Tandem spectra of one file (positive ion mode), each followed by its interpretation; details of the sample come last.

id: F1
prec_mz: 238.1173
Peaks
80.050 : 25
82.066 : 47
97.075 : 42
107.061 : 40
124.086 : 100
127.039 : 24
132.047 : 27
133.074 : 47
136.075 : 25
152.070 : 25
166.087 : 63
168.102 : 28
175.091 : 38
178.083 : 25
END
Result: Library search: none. Formula candidates: C11H16N3O3+ (score 0.29, explains 77%). Small ions: 127.039 C6H7O3+, 82.066 C5H8N+, 80.050 C5H6N+. Observed at 2.0 min.

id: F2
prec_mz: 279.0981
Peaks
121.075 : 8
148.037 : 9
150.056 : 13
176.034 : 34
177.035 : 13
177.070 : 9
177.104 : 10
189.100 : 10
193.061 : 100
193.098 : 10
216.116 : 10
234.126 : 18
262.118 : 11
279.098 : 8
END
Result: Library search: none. Formula candidates: C13H15N2O5+ (score 0.90, explains 56%). If right, neutral C13H14N2O5, [M+H]+. Assuming C13H15N2O5+: main product ions: 193.098 C10H13N2O2+, 193.061 C9H9N2O3+, 176.034 C9H6NO3+, 150.056 C8H8NO2+, 121.075 C7H9N2+. Mass differences fit C5H7NO3 to 150.056. Observed at 1.8 min.

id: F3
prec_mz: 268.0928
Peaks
94.066 : 25
121.077 : 32 (C7H9N2+)
135.054 : 28
135.089 : 28
137.070 : 24 (C7H9N2O+)
145.038 : 32
162.067 : 86 (C10H10O2+•)
163.050 : 45 (C8H7N2O2+)
163.083 : 46
208.072 : 79 (C9H10N3O3+ loss of C2H4O2)
226.082 : 100 (C9H12N3O4+ loss of C2H2O)
236.066 : 64 (C10H10N3O4+ loss of CH4O)
249.089 : 37
254.078 : 26 (C10H12N3O5+ loss of CH2)
END
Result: Ion C11H14N3O5+, likely [M+H]+ of C11H13N3O5; structure open. (p = 0.84). Observed at 1.7 min.

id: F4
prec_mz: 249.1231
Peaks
118.062 : 36
121.072 : 29
145.075 : 99 (C9H9N2+)
146.081 : 37
147.091 : 44 (C9H11N2+)
160.095 : 100
161.109 : 47
163.086 : 98 (C9H11N2O+ loss of C4H6O2)
163.121 : 45
173.107 : 29 (C11H13N2+ loss of C2H4O3)
175.131 : 33
203.114 : 40
247.144 : 31
249.124 : 81 (precursor)
END
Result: Ion C13H17N2O3+, likely [M+H]+ of C13H16N2O3; structure open. (p = 0.77). Observed at 1.6 min.

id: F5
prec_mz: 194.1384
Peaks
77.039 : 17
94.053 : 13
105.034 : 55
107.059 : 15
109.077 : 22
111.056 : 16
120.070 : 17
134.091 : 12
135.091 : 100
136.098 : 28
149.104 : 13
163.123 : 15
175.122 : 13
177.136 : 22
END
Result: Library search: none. No formula scored well. Small ions: 135.091 C8H11N2+. Observed at 1.9 min.

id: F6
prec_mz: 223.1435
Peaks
108.045 : 27 (C6H6NO+)
110.073 : 12
133.074 : 12
135.093 : 15
136.092 : 11
137.106 : 100 (C8H13N2+ loss of C4H6O2)
145.076 : 12 (C9H9N2+ loss of C3H10O2)
146.081 : 19
149.108 : 22 (C9H13N2+ loss of C3H6O2)
150.107 : 13
161.112 : 16
187.122 : 20 (C12H15N2+ loss of 2 H2O)
205.135 : 38
223.142 : 68 (precursor)
END
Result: Ion formula probably C12H19N2O2+. (p = 0.90). Observed at 2.0 min.

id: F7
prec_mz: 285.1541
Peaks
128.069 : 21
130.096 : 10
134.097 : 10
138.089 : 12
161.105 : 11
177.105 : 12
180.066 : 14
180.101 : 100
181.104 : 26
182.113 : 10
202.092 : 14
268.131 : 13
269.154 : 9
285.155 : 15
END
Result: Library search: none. Formula candidates: C12H21N4O4+ (score 0.55, explains 73%). If right, neutral C12H20N4O4, [M+H]+. Assuming C12H21N4O4+: main product ions: 182.113 C5H16N3O4+, 180.101 C10H14NO2+, 180.066 C9H10NO3+, 130.096 C5H12N3O+. Observed at 1.8 min.

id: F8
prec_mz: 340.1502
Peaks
133.075 : 53 (C8H9N2+)
145.075 : 16 (C9H9N2+)
147.091 : 32 (C9H11N2+)
155.924 : 8
163.087 : 14 (C9H11N2O+)
175.086 : 100 (C10H11N2O+)
176.088 : 13
193.098 : 78 (C10H13N2O2+)
194.094 : 15 (C11H14O3+•)
211.106 : 46 (C10H15N2O3+)
262.118 : 9 (C13H16N3O3+ loss of C2H6O3)
278.121 : 10
304.126 : 8
340.149 : 18 (precursor)
END
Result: Ion C15H22N3O6+, likely [M+H]+ of C15H21N3O6; structure open. (p = 0.82). Observed at 2.0 min.

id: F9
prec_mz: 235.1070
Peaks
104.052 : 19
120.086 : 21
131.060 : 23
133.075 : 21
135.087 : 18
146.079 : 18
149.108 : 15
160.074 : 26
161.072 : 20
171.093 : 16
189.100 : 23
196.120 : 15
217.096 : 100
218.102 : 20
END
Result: Ion C12H15N2O3+, likely [M+H]+ of C12H14N2O3; structure open. Observed at 1.7 min.

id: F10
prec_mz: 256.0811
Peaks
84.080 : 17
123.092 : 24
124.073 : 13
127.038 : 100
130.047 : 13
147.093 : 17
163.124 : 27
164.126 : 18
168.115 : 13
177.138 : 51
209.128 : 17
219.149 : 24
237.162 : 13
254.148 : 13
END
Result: Ion formula probably C11H14NO6+. Some main peaks are unassigned, so the spectrum may be mixed. Observed at 2.0 min.

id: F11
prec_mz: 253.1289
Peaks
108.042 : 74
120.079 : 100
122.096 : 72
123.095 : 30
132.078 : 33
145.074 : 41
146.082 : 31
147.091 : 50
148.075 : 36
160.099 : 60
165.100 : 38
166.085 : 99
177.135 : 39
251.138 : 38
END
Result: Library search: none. Formula candidates: C11H17N4O3+ (score 0.88, explains 82%). If right, neutral C11H16N4O3, [M+H]+. Assuming C11H17N4O3+: fragment formulas: 166.085 C9H12NO2+, 148.075 C9H10NO+, 147.091 C9H11N2+, 146.082 C6H12NO3+, 122.096 C8H12N+, 120.079 C8H10N+. Observed at 1.8 min.

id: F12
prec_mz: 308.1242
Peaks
121.075 : 30 (C7H9N2+)
133.074 : 33
147.088 : 36
174.102 : 100 (C10H12N3+)
177.103 : 30 (C10H13N2O+)
189.101 : 32 (C11H13N2O+)
198.103 : 41 (C12H12N3+)
202.098 : 60 (C11H12N3O+)
218.093 : 59 (C11H12N3O2+ loss of C3H6O3)
220.106 : 43
244.107 : 28 (C13H14N3O2+ loss of CH2O2 + H2O)
248.103 : 49 (C12H14N3O3+ loss of C2H4O2)
249.102 : 49
290.117 : 37
END
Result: Ion formula probably C14H18N3O5+. (p = 0.69). Observed at 1.8 min.

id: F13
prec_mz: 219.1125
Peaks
83.055 : 9
87.055 : 9 (C3H7N2O+)
95.060 : 8 (C5H7N2+)
133.076 : 100 (C8H9N2+ loss of C4H6O2)
134.080 : 13
145.073 : 12
146.080 : 8
156.116 : 9
157.084 : 9
161.106 : 9 (C10H13N2+ loss of C2H2O2)
173.107 : 14 (C11H13N2+ loss of CH2O2)
175.083 : 11
201.101 : 19 (C12H13N2O+ loss of H2O)
219.115 : 25
END
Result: Ion C12H15N2O2+, likely [M+H]+ of C12H14N2O2; structure open. (p = 0.84). Observed at 1.8 min.

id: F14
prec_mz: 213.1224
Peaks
109.077 : 42 (C6H9N2+)
110.083 : 65
122.085 : 23 (C7H10N2+•)
123.091 : 47 (C7H11N2+ loss of C3H6O3)
125.022 : 39 (C6H5O3+ loss of C4H12N2)
125.107 : 100 (C7H13N2+ loss of C3H4O3)
133.075 : 41 (C8H9N2+ loss of C2H8O3)
134.081 : 27 (C5H12NO3+ loss of C5H5N)
135.090 : 20
136.099 : 28 (C8H12N2+•)
147.091 : 41 (C9H11N2+ loss of CH6O3)
149.108 : 31 (C9H13N2+ loss of CH2O2 + H2O)
177.103 : 17 (C10H13N2O+ loss of 2 H2O)
211.143 : 56
END
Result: Ion formula probably C10H17N2O3+. (p = 0.58). Observed at 2.1 min.

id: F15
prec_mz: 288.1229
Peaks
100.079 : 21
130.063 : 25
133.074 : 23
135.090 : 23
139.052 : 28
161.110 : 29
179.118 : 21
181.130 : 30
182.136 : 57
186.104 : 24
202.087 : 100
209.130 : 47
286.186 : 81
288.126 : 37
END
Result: Ion C16H18NO4+, likely [M+H]+ of C16H17NO4; structure open. Some main peaks are unassigned, so the spectrum may be mixed. Observed at 2.1 min.

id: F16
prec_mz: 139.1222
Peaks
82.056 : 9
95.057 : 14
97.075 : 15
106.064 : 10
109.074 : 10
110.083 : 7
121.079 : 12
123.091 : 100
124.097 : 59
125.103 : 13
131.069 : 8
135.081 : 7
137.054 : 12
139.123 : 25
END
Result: Ion formula probably C8H15N2+. This spectrum alone may not be enough to confirm it. Observed at 1.7 min.

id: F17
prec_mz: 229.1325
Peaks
77.038 : 12 (C6H5+)
77.051 : 7
93.070 : 19 (C7H9+)
103.054 : 43 (C8H7+)
110.061 : 11 (C6H8NO+)
111.040 : 8
116.046 : 7
121.064 : 100 (C8H9O+)
122.064 : 9
124.064 : 7
135.106 : 7
137.068 : 9
175.120 : 7
189.095 : 6
END
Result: Ion formula probably C14H17N2O+. (p = 0.60). Observed at 1.6 min.
Ranked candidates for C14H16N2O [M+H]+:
- 4-[2-(pyridin-4-ylmethylamino)ethyl]phenol, Oc1ccc(CCNCc2ccncc2)cc1 (8%)
- 4-[2-(pyridin-2-ylmethylamino)ethyl]phenol, Oc1ccc(CCNCc2ccccn2)cc1 (7%)
- none of these (85%)

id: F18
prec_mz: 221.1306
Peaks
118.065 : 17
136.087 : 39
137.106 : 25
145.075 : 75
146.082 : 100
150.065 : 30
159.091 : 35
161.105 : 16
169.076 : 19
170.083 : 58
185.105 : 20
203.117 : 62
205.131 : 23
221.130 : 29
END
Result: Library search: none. No formula scored well. Small ions: 118.065 C8H8N+. Observed at 2.1 min.

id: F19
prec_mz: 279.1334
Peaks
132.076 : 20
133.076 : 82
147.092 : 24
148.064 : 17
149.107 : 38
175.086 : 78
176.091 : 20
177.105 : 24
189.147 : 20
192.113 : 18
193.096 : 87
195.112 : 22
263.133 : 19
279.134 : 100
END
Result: Ion formula probably C14H19N2O4+. This spectrum alone may not be enough to confirm it. Observed at 1.6 min.

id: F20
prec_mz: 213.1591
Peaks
95.060 : 27 (C5H7N2+)
121.074 : 36
122.083 : 33 (C7H10N2+•)
123.087 : 23
126.055 : 75 (C6H8NO2+ loss of C5H13N)
133.075 : 100 (C8H9N2+ loss of C3H12O2)
134.083 : 30 (C8H10N2+•)
137.105 : 31
138.115 : 57
139.085 : 31 (C7H11N2O+ loss of C4H10O)
151.082 : 34
152.091 : 43
195.148 : 87 (C11H19N2O+ loss of H2O)
213.158 : 40 (precursor)
END
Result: Ion formula probably C11H21N2O2+. (p = 0.69). Observed at 2.0 min.

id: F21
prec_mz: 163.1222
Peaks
107.058 : 13
117.058 : 13 (C8H7N+•)
118.065 : 33 (C8H8N+ loss of C2H7N)
121.076 : 58 (C7H9N2+ loss of C3H6)
122.083 : 100 (C7H10N2+•)
123.086 : 11
133.076 : 28 (C8H9N2+ loss of C2H6)
135.090 : 15 (C8H11N2+ loss of C2H4)
139.083 : 14
145.077 : 33
146.078 : 12
147.090 : 15 (C9H11N2+ loss of CH4)
161.068 : 11
163.122 : 55 (precursor)
END
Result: Ion C10H15N2+, likely [M+H]+ of C10H14N2; structure open. (p = 0.85). Observed at 2.1 min.

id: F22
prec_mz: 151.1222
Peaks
95.060 : 9 (C5H7N2+ loss of C4H8)
99.060 : 4
107.070 : 4
108.076 : 8
109.077 : 31 (C6H9N2+ loss of C3H6)
110.084 : 30
121.076 : 12 (C7H9N2+ loss of C2H6)
123.091 : 9 (C7H11N2+ loss of C2H4)
134.097 : 4
135.091 : 10 (C8H11N2+ loss of CH4)
136.078 : 4
136.094 : 7
149.107 : 5
151.122 : 100 (precursor)
END
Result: Ion C9H15N2+, likely [M+H]+ of C9H14N2; structure open. (p = 0.90). Observed at 1.9 min.
Ranked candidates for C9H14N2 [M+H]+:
- 2,5-diethyl-3-methylpyrazine, CCc1cnc(CC)c(C)n1 (18%)
- 2-isobutyl-3-methylpyrazine, Cc1nccnc1CC(C)C (9%)
- Diethylmethyl pyrazine, CCc1ncc(C)nc1CC (9%)
- none of these (64%)

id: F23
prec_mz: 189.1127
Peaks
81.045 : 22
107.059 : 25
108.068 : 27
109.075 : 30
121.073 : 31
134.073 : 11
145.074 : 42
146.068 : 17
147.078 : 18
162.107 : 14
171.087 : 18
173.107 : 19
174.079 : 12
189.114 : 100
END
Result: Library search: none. No formula scored well. Small ions: 81.045 C4H5N2+. Observed at 1.6 min.

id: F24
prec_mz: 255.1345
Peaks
109.074 : 69
110.078 : 33
138.120 : 20
149.070 : 22 (C8H9N2O+)
149.107 : 22 (C9H13N2+)
150.088 : 22
151.087 : 100 (C8H11N2O+)
152.095 : 26 (C8H12N2O+•)
165.100 : 20
196.096 : 21 (C10H14NO3+ loss of C2H5NO)
198.110 : 31
237.122 : 27 (C12H17N2O3+ loss of H2O)
253.155 : 20
255.134 : 57 (precursor)
END
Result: Ion formula probably C12H19N2O4+. Another ion of the same compound would help confirm this. (p = 0.54). Observed at 1.7 min.

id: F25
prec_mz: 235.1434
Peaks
108.044 : 18 (C6H6NO+)
131.060 : 88 (C8H7N2+)
133.075 : 16 (C8H9N2+)
147.094 : 18
149.108 : 17 (C9H13N2+ loss of C4H6O2)
163.085 : 14 (C9H11N2O+ loss of C4H8O)
175.122 : 32 (C11H15N2+ loss of C2H4O2)
179.082 : 25 (C9H11N2O2+ loss of C4H8)
191.117 : 16 (C11H15N2O+ loss of C2H4O)
199.086 : 16
217.096 : 100
218.099 : 16
219.110 : 19
235.145 : 38 (precursor)
END
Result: Ion formula probably C13H19N2O2+. This scan alone may not settle the call. (p = 0.76). Observed at 2.1 min.

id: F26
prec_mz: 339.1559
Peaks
121.077 : 31 (C7H9N2+)
145.075 : 23 (C9H9N2+)
147.090 : 27
149.074 : 25
163.086 : 25 (C9H11N2O+)
172.076 : 21 (C11H10NO+)
175.086 : 40 (C10H11N2O+)
212.107 : 22 (C14H14NO+)
213.121 : 46 (C10H17N2O3+)
251.145 : 25
321.147 : 54
322.142 : 34
337.171 : 22
339.154 : 100 (precursor)
END
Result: Ion C16H23N2O6+, likely [M+H]+ of C16H22N2O6; structure open. This scan alone may not settle the call. (p = 0.72). Observed at 1.9 min.

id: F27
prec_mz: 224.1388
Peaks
95.059 : 17
110.061 : 22
132.069 : 23 (C8H8N2+•)
133.075 : 31 (C8H9N2+ loss of C3H9NO2)
134.081 : 18
135.092 : 36 (C8H11N2+ loss of C3H7NO2)
137.108 : 38 (C8H13N2+ loss of C3H5NO2)
159.088 : 22
161.107 : 100 (C10H13N2+ loss of CH5NO2)
177.103 : 39 (C10H13N2O+ loss of CH5NO)
179.119 : 22
180.062 : 19
206.079 : 18
207.114 : 33 (C11H15N2O2+ loss of NH3)
END
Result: Ion formula probably C11H18N3O2+. (p = 0.60). Observed at 1.8 min.

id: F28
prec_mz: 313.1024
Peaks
92.049 : 17 (C6H6N+)
121.064 : 16 (C8H9O+)
137.068 : 15
137.107 : 20 (C8H13N2+)
138.055 : 100 (C7H8NO2+)
139.057 : 15
162.049 : 17
163.123 : 21 (C10H15N2+)
177.096 : 15
184.061 : 54 (C8H10NO4+)
185.061 : 15
191.117 : 15 (C11H15N2O+)
205.128 : 19
267.097 : 22 (C12H15N2O5+ loss of CH2O2)
END
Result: Ion formula probably C13H17N2O7+. This scan alone may not settle the call. (p = 0.73). Observed at 1.8 min.
Ranked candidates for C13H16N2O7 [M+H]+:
- O=C(Nc1ccccc1)ON=C1OC(CO)C(O)C(O)C1O (24%)
- none of these (76%)

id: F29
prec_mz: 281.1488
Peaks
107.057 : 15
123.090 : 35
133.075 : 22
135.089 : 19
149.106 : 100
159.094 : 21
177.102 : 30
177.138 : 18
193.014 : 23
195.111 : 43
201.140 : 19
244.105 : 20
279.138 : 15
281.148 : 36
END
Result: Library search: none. No formula scored well. Mass differences fit C5H8O4 to 149.106, C6H10O4 to 135.089. Small ions: 133.075 C8H9N2+. Observed at 1.7 min.

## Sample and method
Organism: Solanum tuberosum
Instrument: maXis Impact
Preparation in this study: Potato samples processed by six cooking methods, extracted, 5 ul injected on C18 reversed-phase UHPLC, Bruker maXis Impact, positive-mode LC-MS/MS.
Method: C18 reversed-phase, positive polarity, maXis Impact
Material: potato tuber
Strain: Purple Majesty
Treatment: Chips
Flesh color: Purple
Data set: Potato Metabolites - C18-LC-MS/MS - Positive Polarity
Keywords: Potato metabolites
Repository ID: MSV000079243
